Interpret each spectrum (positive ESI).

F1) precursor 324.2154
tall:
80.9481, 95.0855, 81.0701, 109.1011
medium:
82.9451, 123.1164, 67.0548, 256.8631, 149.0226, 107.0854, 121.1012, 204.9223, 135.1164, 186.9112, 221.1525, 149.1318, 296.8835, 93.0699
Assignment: Best ion formula, uncertain: C18H30NO4+. (p = 0.60). tR 2.1 min.
Peak formulas, by exact mass: 221.1525 = C14H21O2+ | 149.1318 = C11H17+ | 149.0226 = C8H5O3+ | 135.1164 = C10H15+ | 109.1011 = C8H13+ | 107.0854 = C8H11+ | 95.0855 = C7H11+ | 93.0699 = C7H9+ | 81.0701 = C6H9+ | 67.0548 = C5H7+

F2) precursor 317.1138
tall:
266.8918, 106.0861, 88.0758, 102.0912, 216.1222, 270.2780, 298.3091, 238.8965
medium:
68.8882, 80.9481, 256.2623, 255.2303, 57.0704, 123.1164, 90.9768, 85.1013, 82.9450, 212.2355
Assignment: Low-mass fragments fit 106.0861 C4H12NO2+, 88.0758 C4H10NO+, 85.1013 C6H13+, 57.0704 C4H9+. No formula scored well. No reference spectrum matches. tR 2.3 min.

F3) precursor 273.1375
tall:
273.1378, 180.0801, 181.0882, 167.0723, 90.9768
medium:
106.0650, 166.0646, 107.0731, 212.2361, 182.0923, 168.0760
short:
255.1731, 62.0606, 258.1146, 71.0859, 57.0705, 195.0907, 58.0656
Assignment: Best ion formula, uncertain: C19H17N2+. (p = 0.66). tR 2.1 min.
Peak formulas, by exact mass: 273.1378 = precursor | 195.0907 = C13H11N2+ | 181.0882 = C13H11N+• | 180.0801 = C13H10N+ | 167.0723 = C12H9N+• | 166.0646 = C12H8N+ | 107.0731 = C7H9N+• | 106.0650 = C7H8N+ | 57.0705 = C4H9+
Candidates for C19H16N2 [M+H]+, with the chance of each: N-methyl-N-phenylcarbazol-9-amine, CN(c1ccccc1)n1c2ccccc2c2ccccc21 (0.44) | other (0.56)

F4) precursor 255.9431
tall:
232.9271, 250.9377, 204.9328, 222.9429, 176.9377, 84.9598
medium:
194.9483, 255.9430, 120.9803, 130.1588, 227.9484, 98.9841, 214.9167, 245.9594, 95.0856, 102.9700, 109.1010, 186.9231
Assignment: Likely inorganic or metal-containing ion. (p = 0.80). tR 2.4 min.

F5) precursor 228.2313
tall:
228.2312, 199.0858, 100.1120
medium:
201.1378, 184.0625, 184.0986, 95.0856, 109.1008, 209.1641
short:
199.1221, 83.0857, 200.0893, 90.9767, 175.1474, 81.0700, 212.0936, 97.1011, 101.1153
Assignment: Best ion formula, uncertain: C14H30NO+. The call may need more than this one scan. tR 2.4 min.

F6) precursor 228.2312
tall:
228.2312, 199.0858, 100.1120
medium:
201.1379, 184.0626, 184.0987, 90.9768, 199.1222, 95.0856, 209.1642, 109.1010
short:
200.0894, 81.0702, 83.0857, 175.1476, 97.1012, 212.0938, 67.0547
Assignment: Best ion formula, uncertain: C14H30NO+. The call may need more than this one scan. tR 2.2 min.

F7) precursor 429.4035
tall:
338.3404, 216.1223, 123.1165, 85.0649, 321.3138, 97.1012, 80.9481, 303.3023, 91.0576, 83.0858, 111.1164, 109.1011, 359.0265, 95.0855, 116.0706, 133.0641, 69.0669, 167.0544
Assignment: Neutral losses: C3H9NO2 to 338.3404. Low-mass fragments fit 116.0706 C5H10NO2+, 111.1164 C8H15+, 109.1011 C8H13+, 97.1012 C7H13+, 95.0855 C7H11+, 85.0649 C5H9O+, 83.0858 C6H11+. No formula scored well. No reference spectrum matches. tR 2.3 min.

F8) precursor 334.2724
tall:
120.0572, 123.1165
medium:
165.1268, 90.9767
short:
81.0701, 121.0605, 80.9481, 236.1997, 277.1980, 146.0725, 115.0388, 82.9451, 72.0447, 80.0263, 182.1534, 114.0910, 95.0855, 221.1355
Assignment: Ranked ion formulas (unconfirmed): C21H36NO2+ (69% of fragment height). Top candidate: [M+H]+ of C21H35NO2. Under C21H36NO2+: main product ions: 165.1268 C11H17O+, 81.0701 C6H9+. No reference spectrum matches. tR 2.0 min.

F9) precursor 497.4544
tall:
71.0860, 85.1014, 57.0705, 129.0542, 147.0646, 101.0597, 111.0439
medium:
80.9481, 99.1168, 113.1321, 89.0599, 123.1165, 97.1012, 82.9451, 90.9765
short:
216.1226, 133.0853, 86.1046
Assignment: Ranked ion formulas (unconfirmed): C31H61O4+ (83% of fragment height). Top candidate: [M+H]+ of C31H60O4. Under C31H61O4+: fragment formulas: 147.0646 C6H11O4+, 129.0542 C6H9O3+, 113.1321 C8H17+, 111.0439 C6H7O2+, 101.0597 C5H9O2+, 99.1168 C7H15+, 97.1012 C7H13+, 85.1014 C6H13+, 71.0860 C5H11+, 57.0705 C4H9+. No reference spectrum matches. tR 2.0 min.

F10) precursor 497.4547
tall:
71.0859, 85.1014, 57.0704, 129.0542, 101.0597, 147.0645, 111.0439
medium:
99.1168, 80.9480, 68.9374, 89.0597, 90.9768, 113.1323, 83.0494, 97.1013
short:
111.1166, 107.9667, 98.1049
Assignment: Ranked ion formulas (unconfirmed): C31H61O4+ (84% of fragment height). Top candidate: [M+H]+ of C31H60O4. Under C31H61O4+: peaks explained: 147.0645 C6H11O4+, 129.0542 C6H9O3+, 113.1323 C8H17+, 111.1166 C8H15+, 111.0439 C6H7O2+, 101.0597 C5H9O2+, 99.1168 C7H15+, 97.1013 C7H13+, 85.1014 C6H13+, 83.0494 C5H7O+, 71.0859 C5H11+, 57.0704 C4H9+. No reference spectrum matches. tR 2.3 min.

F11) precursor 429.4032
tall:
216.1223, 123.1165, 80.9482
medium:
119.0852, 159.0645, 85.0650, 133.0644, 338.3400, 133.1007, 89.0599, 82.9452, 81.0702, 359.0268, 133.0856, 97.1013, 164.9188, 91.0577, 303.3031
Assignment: Neutral losses: C3H9NO2 to 338.3400. Low-mass fragments fit 133.1007 C10H13+, 119.0852 C9H11+, 97.1013 C7H13+, 89.0599 C4H9O2+, 85.0650 C5H9O+, 81.0702 C6H9+. No formula scored well. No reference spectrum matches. tR 1.9 min.

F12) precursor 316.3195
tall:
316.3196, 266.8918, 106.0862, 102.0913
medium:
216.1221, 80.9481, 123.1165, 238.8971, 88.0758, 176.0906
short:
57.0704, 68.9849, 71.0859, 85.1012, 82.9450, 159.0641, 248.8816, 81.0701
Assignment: Composition C19H42NO2+; not identified further. (p = 0.96). tR 2.1 min.
Peak formulas, by exact mass: 316.3196 = precursor | 85.1012 = C6H13+ | 81.0701 = C6H9+ | 71.0859 = C5H11+ | 57.0704 = C4H9+

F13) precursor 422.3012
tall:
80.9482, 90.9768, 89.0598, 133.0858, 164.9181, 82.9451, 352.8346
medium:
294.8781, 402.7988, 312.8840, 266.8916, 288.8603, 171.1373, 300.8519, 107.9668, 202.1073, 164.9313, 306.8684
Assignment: Best ion formula, uncertain: C23H45KNO3+. This ion alone may not settle the call. Some main peaks are unassigned, so the spectrum may be mixed. tR 2.1 min.

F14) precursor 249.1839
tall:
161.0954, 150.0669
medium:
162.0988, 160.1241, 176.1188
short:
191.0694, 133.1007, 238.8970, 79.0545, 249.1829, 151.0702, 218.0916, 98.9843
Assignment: C16H25O2+; most likely C16H24O2 as [M+H]+. No structure assigned. (p = 0.86). tR 2.3 min.
Peak formulas, by exact mass: 249.1829 = precursor | 161.0954 = C11H13O+ | 150.0669 = C9H10O2+•

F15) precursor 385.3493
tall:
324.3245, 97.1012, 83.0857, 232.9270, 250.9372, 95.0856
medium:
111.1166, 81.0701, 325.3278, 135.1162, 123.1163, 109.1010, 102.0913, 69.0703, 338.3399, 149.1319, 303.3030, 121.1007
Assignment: Composition C23H46NO3+; not identified further. The selected precursor is its M+1 isotope peak. (p = 0.96). tR 2.4 min.

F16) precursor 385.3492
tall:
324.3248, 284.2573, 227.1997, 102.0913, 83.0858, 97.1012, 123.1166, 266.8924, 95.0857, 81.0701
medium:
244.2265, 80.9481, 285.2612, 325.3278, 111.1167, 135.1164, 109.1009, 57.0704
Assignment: Best ion formula, uncertain: C23H46NO3+. The selected precursor is its M+1 isotope peak. (p = 0.82). tR 2.2 min.

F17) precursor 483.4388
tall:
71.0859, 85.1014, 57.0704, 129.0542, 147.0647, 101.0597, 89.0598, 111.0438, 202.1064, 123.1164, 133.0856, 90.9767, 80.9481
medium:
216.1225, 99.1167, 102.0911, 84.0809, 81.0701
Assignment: Low-mass fragments fit 101.0597 C5H9O2+, 99.1167 C7H15+, 89.0598 C4H9O2+, 85.1014 C6H13+, 84.0809 C5H10N+, 81.0701 C6H9+, 71.0859 C5H11+, 57.0704 C4H9+. No formula scored well. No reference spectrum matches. tR 2.4 min.

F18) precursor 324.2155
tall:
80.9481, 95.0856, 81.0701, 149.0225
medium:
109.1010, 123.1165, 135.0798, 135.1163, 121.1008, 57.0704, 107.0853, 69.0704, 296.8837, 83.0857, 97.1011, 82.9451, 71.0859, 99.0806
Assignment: Best ion formula, uncertain: C18H30NO4+. (p = 0.60). tR 2.2 min.
Peak formulas, by exact mass: 149.0225 = C8H5O3+ | 135.1163 = C10H15+ | 135.0798 = C9H11O+ | 109.1010 = C8H13+ | 107.0853 = C8H11+ | 99.0806 = C6H11O+ | 97.1011 = C7H13+ | 95.0856 = C7H11+ | 83.0857 = C6H11+ | 81.0701 = C6H9+ | 71.0859 = C5H11+ | 69.0704 = C5H9+ | 57.0704 = C4H9+

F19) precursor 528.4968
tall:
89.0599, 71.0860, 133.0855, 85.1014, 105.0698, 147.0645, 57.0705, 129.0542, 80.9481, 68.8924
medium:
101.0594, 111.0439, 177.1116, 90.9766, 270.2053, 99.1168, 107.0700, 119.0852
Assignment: Best ion formula, uncertain: C32H66NO4+. This ion alone may not settle the call. (p = 0.58). tR 2.3 min.
Peak formulas, by exact mass: 270.2053 = C15H28NO3+ | 147.0645 = C6H11O4+ | 129.0542 = C6H9O3+ | 119.0852 = C9H11+ | 111.0439 = C6H7O2+ | 107.0700 = C4H11O3+ | 105.0698 = C8H9+ | 101.0594 = C5H9O2+ | 99.1168 = C7H15+ | 85.1014 = C6H13+ | 71.0860 = C5H11+ | 57.0705 = C4H9+

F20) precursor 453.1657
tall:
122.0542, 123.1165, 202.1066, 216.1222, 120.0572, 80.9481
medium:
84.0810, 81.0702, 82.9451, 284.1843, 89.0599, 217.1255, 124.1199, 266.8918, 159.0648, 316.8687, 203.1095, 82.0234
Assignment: Low-mass fragments fit 89.0599 C4H9O2+, 84.0810 C5H10N+, 81.0702 C6H9+. No formula scored well. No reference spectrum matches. tR 2.0 min.

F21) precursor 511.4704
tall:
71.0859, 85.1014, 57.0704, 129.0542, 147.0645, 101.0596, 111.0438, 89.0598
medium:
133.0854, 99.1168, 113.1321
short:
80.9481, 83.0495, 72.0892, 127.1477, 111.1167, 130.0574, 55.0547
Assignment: Composition C32H63O4+; not identified further. A better scan would help confirm this. (p = 0.96). tR 2.3 min.
Peak formulas, by exact mass: 147.0645 = C6H11O4+ | 129.0542 = C6H9O3+ | 113.1321 = C8H17+ | 111.0438 = C6H7O2+ | 101.0596 = C5H9O2+ | 99.1168 = C7H15+ | 85.1014 = C6H13+ | 83.0495 = C5H7O+ | 71.0859 = C5H11+ | 57.0704 = C4H9+

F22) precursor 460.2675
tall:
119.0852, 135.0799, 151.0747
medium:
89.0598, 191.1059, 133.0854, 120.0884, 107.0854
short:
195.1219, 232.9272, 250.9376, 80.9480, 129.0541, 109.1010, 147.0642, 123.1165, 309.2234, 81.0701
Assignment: Ranked ion formulas (unconfirmed): C26H38NO6+ (82% of fragment height). Under C26H38NO6+: assigned ions: 195.1219 C8H19O5+, 191.1059 C12H15O2+, 151.0747 C9H11O2+, 135.0799 C9H11O+, 129.0541 C6H9O3+, 119.0852 C9H11+, 107.0854 C8H11+. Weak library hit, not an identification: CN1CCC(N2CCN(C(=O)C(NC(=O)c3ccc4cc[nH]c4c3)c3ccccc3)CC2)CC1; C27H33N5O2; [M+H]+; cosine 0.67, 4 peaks. tR 2.4 min.

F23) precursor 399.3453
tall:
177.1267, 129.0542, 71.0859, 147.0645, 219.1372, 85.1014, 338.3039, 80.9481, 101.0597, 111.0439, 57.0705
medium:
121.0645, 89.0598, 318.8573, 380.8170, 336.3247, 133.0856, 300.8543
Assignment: C24H47O4+; most likely C24H46O4 as [M+H]+. No structure assigned. (p = 0.73). tR 2.4 min.
Peak formulas, by exact mass: 177.1267 = C12H17O+ | 147.0645 = C6H11O4+ | 129.0542 = C6H9O3+ | 121.0645 = C8H9O+ | 111.0439 = C6H7O2+ | 101.0597 = C5H9O2+ | 85.1014 = C6H13+ | 71.0859 = C5H11+ | 57.0705 = C4H9+

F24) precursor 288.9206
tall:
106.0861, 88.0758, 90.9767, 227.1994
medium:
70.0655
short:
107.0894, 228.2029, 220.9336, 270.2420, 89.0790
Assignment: Likely inorganic or metal-containing ion. (p = 0.80). tR 2.1 min.

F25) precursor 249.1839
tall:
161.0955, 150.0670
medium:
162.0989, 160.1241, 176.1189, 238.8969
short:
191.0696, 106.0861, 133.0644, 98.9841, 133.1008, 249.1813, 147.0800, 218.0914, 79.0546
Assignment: C16H25O2+; most likely C16H24O2 as [M+H]+. No structure assigned. (p = 0.86). tR 2.1 min.
Peak formulas, by exact mass: 161.0955 = C11H13O+ | 150.0670 = C9H10O2+•

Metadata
Organism or sample type: Mus musculus
Mass spectrometer: Q Exactive Plus
Strain: Neuro-2a
Treatment: imidacloprid
Material: cells
Dataset: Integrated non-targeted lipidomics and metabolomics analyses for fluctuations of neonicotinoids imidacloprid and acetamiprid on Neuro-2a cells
